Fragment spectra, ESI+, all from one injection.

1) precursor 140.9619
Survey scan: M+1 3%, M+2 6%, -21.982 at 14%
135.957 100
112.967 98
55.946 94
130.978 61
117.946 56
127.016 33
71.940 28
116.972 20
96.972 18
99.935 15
Reads as inorganic or metal-containing ion. (p = 0.80). It comes off at 522 s. Collision energy 40.

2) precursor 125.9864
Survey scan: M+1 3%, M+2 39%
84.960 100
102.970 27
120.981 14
Likely calcium adduct ion: CaC3H4NO2+. (p = 0.65). It comes off at 525 s. Collision energy 40.

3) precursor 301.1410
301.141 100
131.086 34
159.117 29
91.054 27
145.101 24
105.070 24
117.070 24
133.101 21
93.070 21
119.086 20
C16H22NaO4+; most likely C16H22O4 as [M+Na]+. No structure assigned. (p = 0.88) The spectrum may be mixed. It comes off at 527 s. Collision energy 40.
Peak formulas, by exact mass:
- m/z 91.054 C7H7+
- m/z 93.070 C7H9+
- m/z 105.070 C8H9+
- m/z 117.070 C9H9+
- m/z 119.086 C9H11+
- m/z 131.086 C10H11+
- m/z 133.101 C10H13+
- m/z 145.101 C11H13+
- m/z 159.117 C12H15+
- m/z 301.141 precursor

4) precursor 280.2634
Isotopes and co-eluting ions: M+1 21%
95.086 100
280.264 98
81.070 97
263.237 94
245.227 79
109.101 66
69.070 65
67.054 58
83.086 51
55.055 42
The ion is C18H34NO+. Class: Fatty Acyls. (p = 1.00). It comes off at 525 s. Collision energy 40.
Peak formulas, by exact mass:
- m/z 55.055 C4H7+
- m/z 67.054 C5H7+
- m/z 69.070 C5H9+
- m/z 81.070 C6H9+
- m/z 83.086 C6H11+
- m/z 95.086 C7H11+
- m/z 109.101 C8H13+
- m/z 245.227 C18H29+
- m/z 263.237 C18H31O+
- m/z 280.264 precursor

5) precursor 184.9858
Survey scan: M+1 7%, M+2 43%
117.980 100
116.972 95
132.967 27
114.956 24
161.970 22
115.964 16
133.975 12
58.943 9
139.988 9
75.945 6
Reads as inorganic or metal-containing ion. (p = 0.80). It comes off at 524 s. Collision energy 40.

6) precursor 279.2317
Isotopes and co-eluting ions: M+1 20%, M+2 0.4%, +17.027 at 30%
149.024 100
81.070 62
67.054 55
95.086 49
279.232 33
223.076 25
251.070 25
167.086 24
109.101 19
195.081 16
The ion is C18H31O2+. Class: Fatty Acyls. (p = 1.00). It comes off at 533 s. Collision energy 40.
Peak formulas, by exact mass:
- m/z 67.054 C5H7+
- m/z 81.070 C6H9+
- m/z 95.086 C7H11+
- m/z 109.101 C8H13+
- m/z 279.232 precursor

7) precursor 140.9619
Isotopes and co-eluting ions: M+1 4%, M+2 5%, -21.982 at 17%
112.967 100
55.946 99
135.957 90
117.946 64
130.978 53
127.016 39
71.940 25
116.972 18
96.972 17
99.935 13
Reads as inorganic or metal-containing ion. (p = 0.80). It comes off at 534 s. Collision energy 40.

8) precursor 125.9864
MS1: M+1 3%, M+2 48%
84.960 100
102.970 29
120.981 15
Likely calcium adduct ion: CaC3H4NO2+. (p = 0.65). It comes off at 521 s. Collision energy 40.

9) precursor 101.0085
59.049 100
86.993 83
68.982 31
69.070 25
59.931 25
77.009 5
Likely magnesium adduct ion: MgC2H5O3+. (p = 0.75) The spectrum may be mixed. It comes off at 526 s. Collision energy 40.

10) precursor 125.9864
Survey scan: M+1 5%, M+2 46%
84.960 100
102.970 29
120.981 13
Likely calcium adduct ion: CaC3H4NO2+. (p = 0.65). It comes off at 530 s. Collision energy 40.

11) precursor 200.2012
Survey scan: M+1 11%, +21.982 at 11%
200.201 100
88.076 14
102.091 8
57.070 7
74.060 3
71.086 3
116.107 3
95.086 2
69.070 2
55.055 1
[M+H]+ of C12H25NO; probably Dodecanamide, CCCCCCCCCCCC(N)=O or a near isomer. (p = 0.76). It comes off at 524 s. Collision energy 40.
Peak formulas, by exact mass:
- m/z 55.055 C4H7+
- m/z 57.070 C4H9+
- m/z 69.070 C5H9+
- m/z 71.086 C5H11+
- m/z 74.060 C3H8NO+
- m/z 88.076 C4H10NO+
- m/z 95.086 C7H11+
- m/z 102.091 C5H12NO+
- m/z 116.107 C6H14NO+
- m/z 200.201 precursor
Candidates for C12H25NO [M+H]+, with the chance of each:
- Dodecanamide, CCCCCCCCCCCC(N)=O (0.76)
- none of these (0.24)

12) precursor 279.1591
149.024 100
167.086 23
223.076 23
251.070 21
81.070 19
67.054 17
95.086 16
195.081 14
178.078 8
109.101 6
C16H23O4+; most likely C16H22O4 as [M+H]+. No structure assigned. (p = 1.00) The spectrum may be mixed. It comes off at 529 s. Collision energy 40.
Peak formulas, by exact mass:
- m/z 67.054 C5H7+
- m/z 81.070 C6H9+
- m/z 95.086 C7H11+
- m/z 109.101 C8H13+
- m/z 149.024 C8H5O3+
- m/z 167.086 C13H11+
- m/z 195.081 C14H11O+
Candidates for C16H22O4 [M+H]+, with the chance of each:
- Dibutyl phthalate, CCCCOC(=O)c1ccccc1C(=O)OCCCC (0.30)
- Diisobutyl phthalate, CC(C)COC(=O)c1ccccc1C(=O)OCC(C)C (0.10)
- di-sec-butyl phthalate, CCC(C)OC(=O)c1ccccc1C(=O)OC(C)CC (0.04)
- Dibutyl terephthalate, CCCCOC(=O)c1ccc(C(=O)OCCCC)cc1 (0.04)
- none of these (0.52)

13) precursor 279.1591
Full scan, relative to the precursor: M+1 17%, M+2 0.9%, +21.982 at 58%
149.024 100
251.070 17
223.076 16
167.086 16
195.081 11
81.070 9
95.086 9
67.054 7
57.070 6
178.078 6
C16H23O4+; most likely C16H22O4 as [M+H]+. No structure assigned. (p = 1.00). It comes off at 525 s. Collision energy 40.
Peak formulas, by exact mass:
- m/z 57.070 C4H9+
- m/z 67.054 C5H7+
- m/z 81.070 C6H9+
- m/z 95.086 C7H11+
- m/z 149.024 C8H5O3+
- m/z 167.086 C13H11+
- m/z 195.081 C14H11O+
Candidates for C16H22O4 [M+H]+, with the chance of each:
- Dibutyl phthalate, CCCCOC(=O)c1ccccc1C(=O)OCCCC (0.30)
- Diisobutyl phthalate, CC(C)COC(=O)c1ccccc1C(=O)OCC(C)C (0.07)
- di-sec-butyl phthalate, CCC(C)OC(=O)c1ccccc1C(=O)OC(C)CC (0.04)
- none of these (0.59)

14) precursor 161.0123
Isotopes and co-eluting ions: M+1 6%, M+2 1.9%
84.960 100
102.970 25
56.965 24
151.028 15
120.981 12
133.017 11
Likely calcium adduct ion: CaC4H9O4+. (p = 0.79). It comes off at 531 s. Collision energy 40.

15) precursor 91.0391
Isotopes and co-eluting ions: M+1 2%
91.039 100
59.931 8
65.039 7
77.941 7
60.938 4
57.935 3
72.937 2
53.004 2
C3H7O3+; most likely C3H6O3 as [M+H]+. No structure assigned. It comes off at 528 s. Collision energy 40.

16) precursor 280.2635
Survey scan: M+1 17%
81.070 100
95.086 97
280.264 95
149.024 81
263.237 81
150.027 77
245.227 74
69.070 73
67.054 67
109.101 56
The ion is C18H34NO+. Class: Fatty Acyls. (p = 1.00). It comes off at 521 s. Collision energy 40.
Peak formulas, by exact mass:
- m/z 67.054 C5H7+
- m/z 69.070 C5H9+
- m/z 81.070 C6H9+
- m/z 95.086 C7H11+
- m/z 109.101 C8H13+
- m/z 245.227 C18H29+
- m/z 263.237 C18H31O+
- m/z 280.264 precursor

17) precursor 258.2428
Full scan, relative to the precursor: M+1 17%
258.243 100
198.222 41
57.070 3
Tentatively 3-(dodecylamino)propanoic acid, CCCCCCCCCCCCNCCC(=O)O or a related isomer (C15H31NO2, [M+H]+). Class: Carboxylic acids and derivatives. (p = 0.52). It comes off at 531 s. Collision energy 40.
Peak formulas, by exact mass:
- m/z 57.070 C4H9+
- m/z 198.222 C13H28N+
- m/z 258.243 precursor
Candidates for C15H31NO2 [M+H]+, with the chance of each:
- 3-(dodecylamino)propanoic acid, CCCCCCCCCCCCNCCC(=O)O (0.52)
- none of these (0.48)

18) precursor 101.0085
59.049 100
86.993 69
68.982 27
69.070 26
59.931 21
Likely magnesium adduct ion: MgC2H5O3+. (p = 0.75) The spectrum may be mixed. It comes off at 532 s. Collision energy 40.

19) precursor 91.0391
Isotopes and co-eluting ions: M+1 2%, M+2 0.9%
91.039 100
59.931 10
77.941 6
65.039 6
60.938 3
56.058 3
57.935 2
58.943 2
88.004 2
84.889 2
The ion is C3H7O3+. This scan alone may not settle the call. It comes off at 532 s. Collision energy 40.

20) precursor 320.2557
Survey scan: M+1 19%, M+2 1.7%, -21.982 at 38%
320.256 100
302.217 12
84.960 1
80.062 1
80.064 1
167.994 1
The ion is C18H35NNaO2+. Another ion of the same compound would help confirm this. It comes off at 531 s. Collision energy 40.

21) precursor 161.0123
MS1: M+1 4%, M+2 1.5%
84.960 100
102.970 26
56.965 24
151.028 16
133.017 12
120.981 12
Likely calcium adduct ion: CaC4H9O4+. (p = 0.79). It comes off at 523 s. Collision energy 40.

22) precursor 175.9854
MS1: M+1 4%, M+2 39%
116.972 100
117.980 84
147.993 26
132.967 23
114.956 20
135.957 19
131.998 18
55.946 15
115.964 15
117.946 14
Reads as inorganic or metal-containing ion. (p = 0.80). It comes off at 521 s. Collision energy 40.

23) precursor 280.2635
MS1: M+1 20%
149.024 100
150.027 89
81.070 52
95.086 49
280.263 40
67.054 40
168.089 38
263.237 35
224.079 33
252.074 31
Tentative composition C18H34NO+. It comes off at 528 s. Collision energy 40.

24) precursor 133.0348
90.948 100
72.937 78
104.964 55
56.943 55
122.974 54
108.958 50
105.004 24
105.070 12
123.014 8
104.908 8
Reads as inorganic or metal-containing ion. (p = 0.80) The spectrum may be mixed. It comes off at 528 s. Collision energy 40.

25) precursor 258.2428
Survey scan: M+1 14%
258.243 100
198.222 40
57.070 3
Tentatively 3-(dodecylamino)propanoic acid, CCCCCCCCCCCCNCCC(=O)O or a related isomer (C15H31NO2, [M+H]+). Class: Carboxylic acids and derivatives. (p = 0.52). It comes off at 522 s. Collision energy 40.
Peak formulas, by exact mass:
- m/z 57.070 C4H9+
- m/z 198.222 C13H28N+
- m/z 258.243 precursor
Candidates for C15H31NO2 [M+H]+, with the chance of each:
- 3-(dodecylamino)propanoic acid, CCCCCCCCCCCCNCCC(=O)O (0.52)
- none of these (0.48)

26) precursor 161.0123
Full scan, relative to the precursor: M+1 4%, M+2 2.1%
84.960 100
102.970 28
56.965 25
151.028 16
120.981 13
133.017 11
Likely calcium adduct ion: CaC4H9O4+. (p = 0.79). It comes off at 527 s. Collision energy 40.

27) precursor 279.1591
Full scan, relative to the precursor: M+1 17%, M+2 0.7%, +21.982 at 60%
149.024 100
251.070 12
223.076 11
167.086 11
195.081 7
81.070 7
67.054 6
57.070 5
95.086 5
C16H23O4+; most likely C16H22O4 as [M+H]+. No structure assigned. Class: Benzene and substituted derivatives. (p = 1.00). It comes off at 522 s. Collision energy 40.
Peak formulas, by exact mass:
- m/z 57.070 C4H9+
- m/z 67.054 C5H7+
- m/z 81.070 C6H9+
- m/z 95.086 C7H11+
- m/z 149.024 C8H5O3+
- m/z 167.086 C13H11+
- m/z 195.081 C14H11O+
Candidates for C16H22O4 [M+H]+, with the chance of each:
- Dibutyl phthalate, CCCCOC(=O)c1ccccc1C(=O)OCCCC (0.30)
- Diisobutyl phthalate, CC(C)COC(=O)c1ccccc1C(=O)OCC(C)C (0.10)
- di-sec-butyl phthalate, CCC(C)OC(=O)c1ccccc1C(=O)OC(C)CC (0.04)
- none of these (0.56)

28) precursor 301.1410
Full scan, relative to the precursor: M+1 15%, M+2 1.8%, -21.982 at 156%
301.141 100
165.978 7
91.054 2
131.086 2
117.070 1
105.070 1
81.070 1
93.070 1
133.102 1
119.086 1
C16H22NaO4+; most likely C16H22O4 as [M+Na]+. No structure assigned. This scan alone may not settle the call. (p = 0.82). It comes off at 523 s. Collision energy 40.
Peak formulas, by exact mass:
- m/z 81.070 C6H9+
- m/z 91.054 C7H7+
- m/z 93.070 C7H9+
- m/z 105.070 C8H9+
- m/z 117.070 C9H9+
- m/z 119.086 C9H11+
- m/z 131.086 C10H11+
- m/z 133.102 C10H13+
- m/z 301.141 precursor

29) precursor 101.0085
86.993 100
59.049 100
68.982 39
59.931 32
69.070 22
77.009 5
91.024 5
Likely magnesium adduct ion: MgC2H5O3+. (p = 0.75) The spectrum may be mixed. It comes off at 521 s. Collision energy 40.

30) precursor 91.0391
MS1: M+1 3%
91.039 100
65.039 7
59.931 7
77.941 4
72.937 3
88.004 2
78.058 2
Tentative composition C3H7O3+. This scan alone may not settle the call. It comes off at 524 s. Collision energy 40.

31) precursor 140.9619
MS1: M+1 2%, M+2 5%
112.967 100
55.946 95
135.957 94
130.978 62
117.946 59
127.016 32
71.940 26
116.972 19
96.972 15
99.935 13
Reads as inorganic or metal-containing ion. (p = 0.80). It comes off at 530 s. Collision energy 40.

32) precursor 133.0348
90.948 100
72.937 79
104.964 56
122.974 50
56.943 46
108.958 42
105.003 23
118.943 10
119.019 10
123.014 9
Reads as inorganic or metal-containing ion. (p = 0.80) The spectrum may be mixed. It comes off at 523 s. Collision energy 40.

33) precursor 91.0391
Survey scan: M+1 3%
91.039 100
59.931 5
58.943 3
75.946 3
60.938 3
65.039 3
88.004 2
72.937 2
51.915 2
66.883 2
Tentative composition C3H7O3+. This scan alone may not settle the call. It comes off at 520 s. Collision energy 40.

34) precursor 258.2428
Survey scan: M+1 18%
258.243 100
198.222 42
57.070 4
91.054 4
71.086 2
Tentatively 3-(dodecylamino)propanoic acid, CCCCCCCCCCCCNCCC(=O)O or a related isomer (C15H31NO2, [M+H]+). Class: Carboxylic acids and derivatives. (p = 0.52). It comes off at 527 s. Collision energy 40.
Peak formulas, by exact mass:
- m/z 57.070 C4H9+
- m/z 71.086 C5H11+
- m/z 91.054 C7H7+
- m/z 198.222 C13H28N+
- m/z 258.243 precursor
Candidates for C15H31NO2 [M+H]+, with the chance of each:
- 3-(dodecylamino)propanoic acid, CCCCCCCCCCCCNCCC(=O)O (0.52)
- none of these (0.48)

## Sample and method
Species: Mus musculus
Acquired on: Thermo Q Exactive HF hybrid Orbitrap
Time: 2 days
Genotype: wild type
Method: positive mode, BEH C18
Treatment: cold exposure 4 C
Material: brown adipose tissue
Data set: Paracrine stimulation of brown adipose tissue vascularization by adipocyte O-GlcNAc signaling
